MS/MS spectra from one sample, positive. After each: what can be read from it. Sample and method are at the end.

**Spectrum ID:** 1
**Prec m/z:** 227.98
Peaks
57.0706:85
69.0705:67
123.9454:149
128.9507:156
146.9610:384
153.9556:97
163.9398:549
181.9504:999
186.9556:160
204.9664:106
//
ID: Likely inorganic or metal-containing ion. RT = 5.5 min

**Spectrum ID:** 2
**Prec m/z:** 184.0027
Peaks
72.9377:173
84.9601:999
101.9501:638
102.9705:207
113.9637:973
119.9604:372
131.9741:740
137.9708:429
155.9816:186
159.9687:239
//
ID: Likely inorganic or metal-containing ion. RT = 5.5 min

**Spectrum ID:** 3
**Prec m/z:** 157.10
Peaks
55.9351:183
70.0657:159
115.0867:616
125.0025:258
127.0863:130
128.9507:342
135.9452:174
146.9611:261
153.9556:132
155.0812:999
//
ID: No formula scored well. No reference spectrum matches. RT = 5.5 min

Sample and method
Source: Nostoc punctiforme
Instrument: Q Exactive
Preparation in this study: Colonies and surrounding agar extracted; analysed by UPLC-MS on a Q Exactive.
Extract: colony and surrounding agar
Medium: BG11 agar (with nitrogen)
Strain: ATCC 29133 (PCC 73102)
Genotype: pks2 knockout
Data set: Nostoc punctiforme ATCC 29133
